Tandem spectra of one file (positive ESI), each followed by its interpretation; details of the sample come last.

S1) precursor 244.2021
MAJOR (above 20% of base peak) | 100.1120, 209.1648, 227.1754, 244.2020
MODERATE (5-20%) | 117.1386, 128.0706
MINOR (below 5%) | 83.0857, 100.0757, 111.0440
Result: [M+H]+ of C12H25N3O2; best candidate, uncertain: N'-(6-aminohexyl)hexanediamide, NCCCCCCNC(=O)CCCCC(N)=O. Estimated probability 0.52. Retention 77 s.
Possible structures for C12H25N3O2 [M+H]+ (probability): N'-(6-aminohexyl)hexanediamide, NCCCCCCNC(=O)CCCCC(N)=O, p=52%; none of these, p=48%
Fragment ions: 100.1120 = C6H14N+; 117.1386 = C6H17N2+; 128.0706 = C6H10NO2+; 209.1648 = C12H21N2O+ (H2O + NH3 lost); 227.1754 = C12H23N2O2+ (NH3 lost); 244.2020 = precursor

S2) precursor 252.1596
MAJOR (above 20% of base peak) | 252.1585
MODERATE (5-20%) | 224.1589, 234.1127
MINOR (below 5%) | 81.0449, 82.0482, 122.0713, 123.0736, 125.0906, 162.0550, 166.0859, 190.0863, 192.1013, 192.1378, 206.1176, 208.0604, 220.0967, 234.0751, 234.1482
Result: Tentative composition C14H22NO3+. This scan alone may not settle the call. Retention 76 s.

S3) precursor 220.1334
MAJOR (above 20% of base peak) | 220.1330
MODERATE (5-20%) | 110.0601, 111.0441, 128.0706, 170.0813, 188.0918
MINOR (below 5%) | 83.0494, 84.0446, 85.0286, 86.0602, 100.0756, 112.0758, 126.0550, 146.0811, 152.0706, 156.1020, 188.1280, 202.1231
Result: C13H18NO2+; most likely C13H17NO2 as [M+H]+. No structure assigned. Estimated probability 0.79. Retention 71 s.
Fragment ions: 83.0494 = C5H7O+; 84.0446 = C4H6NO+; 85.0286 = C4H5O2+; 86.0602 = C4H8NO+; 100.0756 = C5H10NO+; 110.0601 = C6H8NO+; 111.0441 = C6H7O2+; 112.0758 = C6H10NO+; 126.0550 = C6H8NO2+ (C7H10 lost); 128.0706 = C6H10NO2+ (C7H8 lost); 152.0706 = C8H10NO2+ (C5H8 lost); 156.1020 = C8H14NO2+ (C5H4 lost); 202.1231 = C13H16NO+ (H2O lost); 220.1330 = precursor

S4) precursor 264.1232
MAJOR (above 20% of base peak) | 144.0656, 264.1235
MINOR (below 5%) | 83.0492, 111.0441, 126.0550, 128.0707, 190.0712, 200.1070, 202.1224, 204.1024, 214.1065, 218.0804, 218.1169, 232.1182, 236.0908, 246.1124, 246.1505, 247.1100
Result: C14H18NO4+; most likely C14H17NO4 as [M+H]+. No structure assigned. Estimated probability 0.72. Retention 77 s.
Possible structures for C14H17NO4 [M+H]+ (probability): 2-morpholin-4-yl-4-oxo-4-phenylbutanoic acid, O=C(CC(C(=O)O)N1CCOCC1)c1ccccc1, p=30%; none of these, p=70%
Fragment ions: 83.0492 = C5H7O+; 111.0441 = C6H7O2+; 126.0550 = C6H8NO2+; 128.0707 = C6H10NO2+; 144.0656 = C6H10NO3+; 200.1070 = C13H14NO+ (CH2O2 + H2O lost); 202.1224 = C13H16NO+ (CH2O3 lost); 204.1024 = C12H14NO2+ (C2H4O2 lost); 214.1065 = C10H16NO4+ (C4H2 lost); 218.0804 = C12H12NO3+ (C2H6O lost); 218.1169 = C13H16NO2+ (CH2O2 lost); 246.1124 = C14H16NO3+ (H2O lost); 264.1235 = precursor

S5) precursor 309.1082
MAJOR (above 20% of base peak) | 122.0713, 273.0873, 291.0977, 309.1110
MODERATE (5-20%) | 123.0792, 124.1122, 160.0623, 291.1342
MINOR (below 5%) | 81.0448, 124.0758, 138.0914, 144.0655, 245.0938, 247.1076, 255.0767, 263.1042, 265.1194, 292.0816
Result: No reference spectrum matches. Formula: undetermined. Precursor loses H2O to 291.0977, 2 H2O to 273.0873, 3 H2O to 255.0767. Low-mass fragments fit 160.0623 C7H6N5+, 144.0655 C6H10NO3+, 138.0914 C8H12NO+, 124.1122 C8H14N+, 124.0758 C7H10NO+, 122.0713 C6H8N3+, 81.0448 C4H5N2+. Retention 73 s.

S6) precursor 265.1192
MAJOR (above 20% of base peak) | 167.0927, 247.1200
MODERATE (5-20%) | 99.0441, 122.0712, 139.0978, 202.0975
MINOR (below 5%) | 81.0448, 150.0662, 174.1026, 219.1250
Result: Tentative composition C13H17N2O4+. This scan alone may not settle the call. Retention 74 s.

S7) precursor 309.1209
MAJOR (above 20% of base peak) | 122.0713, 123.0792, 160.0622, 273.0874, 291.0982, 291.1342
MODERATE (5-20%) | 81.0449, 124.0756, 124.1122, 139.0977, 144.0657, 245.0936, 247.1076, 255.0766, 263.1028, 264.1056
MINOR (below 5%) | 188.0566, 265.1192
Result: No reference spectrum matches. Formula: undetermined. Low-mass fragments fit 160.0622 C7H6N5+, 144.0657 C6H10NO3+, 139.0977 C6H11N4+, 124.1122 C8H14N+, 124.0756 C7H10NO+, 122.0713 C6H8N3+, 81.0449 C4H5N2+. Retention 77 s.

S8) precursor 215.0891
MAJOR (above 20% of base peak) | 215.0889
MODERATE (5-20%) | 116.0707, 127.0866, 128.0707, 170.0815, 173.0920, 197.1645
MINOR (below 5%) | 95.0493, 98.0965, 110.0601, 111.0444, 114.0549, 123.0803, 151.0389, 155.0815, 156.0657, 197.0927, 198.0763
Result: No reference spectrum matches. Formula: undetermined. Low-mass fragments fit 173.0920 C7H13N2O3+, 170.0815 C8H12NO3+, 156.0657 C7H10NO3+, 155.0815 C7H11N2O2+, 110.0601 C6H8NO+. Retention 76 s.

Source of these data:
Source given for the study: environmental samples
MS platform: Q Exactive
Extract: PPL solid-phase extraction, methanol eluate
Setting: dark incubation experiment
Material: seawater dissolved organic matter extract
Project: Non-targeted Environmental Metabolomics of Marine DOM - EXPORTS 2018
